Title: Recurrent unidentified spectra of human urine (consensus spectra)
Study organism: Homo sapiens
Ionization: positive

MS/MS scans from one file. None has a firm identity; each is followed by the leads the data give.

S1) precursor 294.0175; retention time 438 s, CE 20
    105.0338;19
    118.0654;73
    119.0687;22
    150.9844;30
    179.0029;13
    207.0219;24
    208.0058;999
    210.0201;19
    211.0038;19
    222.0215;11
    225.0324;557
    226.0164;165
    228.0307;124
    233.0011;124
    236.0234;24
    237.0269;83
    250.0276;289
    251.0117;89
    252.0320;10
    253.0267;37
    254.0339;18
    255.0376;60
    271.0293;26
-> Losses from the precursor: CO2 to 250.0276. Small ions: 118.0654 C8H8N+.

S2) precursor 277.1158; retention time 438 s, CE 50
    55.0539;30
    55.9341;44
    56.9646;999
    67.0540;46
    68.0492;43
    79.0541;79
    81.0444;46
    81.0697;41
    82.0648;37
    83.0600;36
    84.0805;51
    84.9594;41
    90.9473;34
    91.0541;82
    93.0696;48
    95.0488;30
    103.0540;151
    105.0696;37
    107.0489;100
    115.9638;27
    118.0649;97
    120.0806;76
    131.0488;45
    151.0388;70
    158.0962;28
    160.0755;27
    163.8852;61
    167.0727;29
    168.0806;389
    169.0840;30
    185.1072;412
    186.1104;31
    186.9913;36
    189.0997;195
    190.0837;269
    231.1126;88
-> Tentative composition C12H18N2NaO4+. This ion alone may not settle the call. Much of the strong signal is not assigned to this ion.

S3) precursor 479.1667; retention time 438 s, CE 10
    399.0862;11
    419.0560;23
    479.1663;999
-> Composition C22H27N2O10+; not identified further. A better scan would help confirm this.

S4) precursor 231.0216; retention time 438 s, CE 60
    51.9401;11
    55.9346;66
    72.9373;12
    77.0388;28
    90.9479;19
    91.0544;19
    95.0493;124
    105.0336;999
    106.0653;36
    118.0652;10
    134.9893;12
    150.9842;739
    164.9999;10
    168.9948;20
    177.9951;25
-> Likely iron adduct ion: FeC10H11N2O+.

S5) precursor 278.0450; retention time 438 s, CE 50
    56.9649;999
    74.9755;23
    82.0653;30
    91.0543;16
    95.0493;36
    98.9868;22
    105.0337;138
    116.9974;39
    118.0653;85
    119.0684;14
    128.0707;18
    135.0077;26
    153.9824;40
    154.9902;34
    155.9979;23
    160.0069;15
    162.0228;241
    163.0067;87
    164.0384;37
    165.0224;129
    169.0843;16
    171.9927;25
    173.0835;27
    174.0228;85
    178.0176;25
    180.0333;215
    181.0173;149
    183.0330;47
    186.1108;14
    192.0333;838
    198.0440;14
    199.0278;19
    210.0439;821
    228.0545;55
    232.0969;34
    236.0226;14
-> Likely calcium adduct ion: CaC6H19O7Cl+.

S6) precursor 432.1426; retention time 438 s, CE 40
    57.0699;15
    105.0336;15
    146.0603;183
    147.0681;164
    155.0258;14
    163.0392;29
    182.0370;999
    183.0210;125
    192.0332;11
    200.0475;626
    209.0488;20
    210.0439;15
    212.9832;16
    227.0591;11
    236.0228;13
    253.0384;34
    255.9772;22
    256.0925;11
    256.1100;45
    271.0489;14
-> Tentative composition C19H27ClNO8+. Class: Organooxygen compounds.
Peaks:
  146.0603 = C9H8NO+
  147.0681 = C9H9NO+•
  182.0370 = C9H9ClNO+
  183.0210 = C9H8ClO2+
  200.0475 = C9H11ClNO2+
  256.1100 = C13H19ClNO2+

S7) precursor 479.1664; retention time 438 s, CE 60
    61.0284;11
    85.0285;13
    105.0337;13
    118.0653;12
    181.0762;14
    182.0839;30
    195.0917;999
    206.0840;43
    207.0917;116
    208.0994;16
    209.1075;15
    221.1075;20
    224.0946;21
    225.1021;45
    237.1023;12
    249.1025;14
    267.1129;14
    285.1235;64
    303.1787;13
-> Likely formula C22H26N2O10 ([M+H]+, ion C22H27N2O10+).
Possible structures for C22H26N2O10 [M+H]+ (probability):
  O=C(O)C1OC(OC(CC(O)C(O)CO)c2nccc3c2[nH]c2ccccc23)C(O)C(O)C1O (in silico): 0.14
  O=C(O)C1OC(OC(CC(O)c2nccc3c2[nH]c2ccccc23)C(O)CO)C(O)C(O)C1O (in silico): 0.06
  none of these: 0.80
Peaks:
  195.0917 = C13H11N2+
  207.0917 = C14H11N2+
  225.1021 = C14H13N2O+
  285.1235 = C16H17N2O3+

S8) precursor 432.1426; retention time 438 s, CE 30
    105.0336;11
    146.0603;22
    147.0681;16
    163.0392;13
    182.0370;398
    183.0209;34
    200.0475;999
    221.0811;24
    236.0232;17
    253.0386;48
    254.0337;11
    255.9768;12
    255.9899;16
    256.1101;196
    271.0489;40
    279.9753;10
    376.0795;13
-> Tentative composition C19H27ClNO8+. Class: Organooxygen compounds.
Peaks:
  182.0370 = C9H9ClNO+
  200.0475 = C9H11ClNO2+
  256.1101 = C13H19ClNO2+

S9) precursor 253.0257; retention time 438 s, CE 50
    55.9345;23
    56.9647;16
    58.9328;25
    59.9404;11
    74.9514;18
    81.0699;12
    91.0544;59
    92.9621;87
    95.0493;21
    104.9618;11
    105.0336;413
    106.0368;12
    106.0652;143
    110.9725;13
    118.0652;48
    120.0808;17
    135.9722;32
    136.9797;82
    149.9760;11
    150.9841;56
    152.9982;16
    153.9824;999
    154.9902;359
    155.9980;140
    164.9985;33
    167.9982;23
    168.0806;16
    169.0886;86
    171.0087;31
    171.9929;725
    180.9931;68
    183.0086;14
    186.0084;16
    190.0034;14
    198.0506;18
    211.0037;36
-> Small ions: 91.0544 C7H7+. Formula candidates: C7H11Cl2N4O2+ 0.18.

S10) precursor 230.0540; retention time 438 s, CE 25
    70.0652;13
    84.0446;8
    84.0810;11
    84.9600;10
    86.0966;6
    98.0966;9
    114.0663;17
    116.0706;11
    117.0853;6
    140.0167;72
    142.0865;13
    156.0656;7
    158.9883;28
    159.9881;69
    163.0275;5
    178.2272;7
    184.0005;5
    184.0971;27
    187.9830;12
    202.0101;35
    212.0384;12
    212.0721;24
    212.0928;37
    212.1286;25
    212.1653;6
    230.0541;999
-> Small ions: 156.0656 C7H10NO3+, 84.0446 C4H6NO+.

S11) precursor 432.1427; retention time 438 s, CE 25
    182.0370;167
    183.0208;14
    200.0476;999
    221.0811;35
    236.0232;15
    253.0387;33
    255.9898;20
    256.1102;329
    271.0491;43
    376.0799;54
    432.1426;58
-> Tentative composition C19H27ClNO8+. Class: Organooxygen compounds.
Peaks:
  182.0370 = C9H9ClNO+
  200.0476 = C9H11ClNO2+
  256.1102 = C13H19ClNO2+
  376.0799 = C15H19ClNO8+
  432.1426 = precursor

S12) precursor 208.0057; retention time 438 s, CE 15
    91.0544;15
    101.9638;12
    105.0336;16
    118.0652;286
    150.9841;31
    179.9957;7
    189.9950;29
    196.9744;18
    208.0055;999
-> Losses from the precursor: H2O to 189.9950.

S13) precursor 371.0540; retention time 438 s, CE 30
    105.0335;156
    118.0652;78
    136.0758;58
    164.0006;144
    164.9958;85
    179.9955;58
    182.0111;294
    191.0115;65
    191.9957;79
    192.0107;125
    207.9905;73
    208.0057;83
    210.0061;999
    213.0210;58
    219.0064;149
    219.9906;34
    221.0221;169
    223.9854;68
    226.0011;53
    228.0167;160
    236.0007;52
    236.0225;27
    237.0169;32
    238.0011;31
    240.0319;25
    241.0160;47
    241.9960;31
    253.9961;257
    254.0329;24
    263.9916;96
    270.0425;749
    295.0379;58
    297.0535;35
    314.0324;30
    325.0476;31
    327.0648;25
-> Likely iron adduct ion: FeC13H19N2O7+.

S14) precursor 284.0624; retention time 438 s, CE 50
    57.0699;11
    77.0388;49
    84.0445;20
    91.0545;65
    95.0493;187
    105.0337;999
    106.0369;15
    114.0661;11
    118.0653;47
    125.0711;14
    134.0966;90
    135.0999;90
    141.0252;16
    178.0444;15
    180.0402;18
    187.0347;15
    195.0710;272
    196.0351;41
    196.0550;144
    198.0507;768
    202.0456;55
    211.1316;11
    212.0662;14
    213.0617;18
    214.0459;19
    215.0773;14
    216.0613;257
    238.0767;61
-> Small ions: 95.0493 C6H7O+.

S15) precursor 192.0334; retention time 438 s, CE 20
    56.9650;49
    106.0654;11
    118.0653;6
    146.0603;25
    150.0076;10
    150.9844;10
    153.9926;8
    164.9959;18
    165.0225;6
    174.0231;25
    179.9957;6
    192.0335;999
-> Likely calcium adduct ion: CaC5H13N2OCl+.

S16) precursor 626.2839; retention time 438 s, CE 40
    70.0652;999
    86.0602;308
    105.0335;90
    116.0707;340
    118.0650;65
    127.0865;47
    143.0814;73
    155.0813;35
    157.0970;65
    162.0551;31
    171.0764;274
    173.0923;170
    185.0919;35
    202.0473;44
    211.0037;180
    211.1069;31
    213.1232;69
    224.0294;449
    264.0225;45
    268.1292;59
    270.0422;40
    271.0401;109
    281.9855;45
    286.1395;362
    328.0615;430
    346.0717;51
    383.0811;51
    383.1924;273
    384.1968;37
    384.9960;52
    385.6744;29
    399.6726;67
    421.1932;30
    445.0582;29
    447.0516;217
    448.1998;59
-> Tentative composition C32H44N5O4S2+. A better scan would help confirm this.
Possible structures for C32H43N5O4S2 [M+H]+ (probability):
  CCCOC1CCNC1C(=O)NCc1ccc2c(-c3cccc(C(N)=S)c3)cn(C3CCN(S(=O)(=O)C(C)C)CC3)c2c1: 0.08
  CCCOC1CNC(C(=O)NCc2ccc3c(-c4cccc(C(N)=S)c4)cn(C4CCN(S(=O)(=O)C(C)C)CC4)c3c2)C1: 0.06
  none of these: 0.86
Peaks:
  70.0652 = C4H8N+
  86.0602 = C4H8NO+
  105.0335 = C7H5O+
  116.0707 = C5H10NO2+
  118.0650 = C8H8N+
  127.0865 = C6H11N2O+
  143.0814 = C6H11N2O2+
  157.0970 = C7H13N2O2+
  171.0764 = C7H11N2O3+
  173.0923 = C7H13N2O3+
  202.0473 = C7H12N3S2+
  213.1232 = C10H17N2O3+
  268.1292 = C12H18N3O4+
  286.1395 = C18H22OS+•
  346.0717 = C21H16NS2+
  383.0811 = C18H15N4O4S+
  448.1998 = C24H26N5O4+
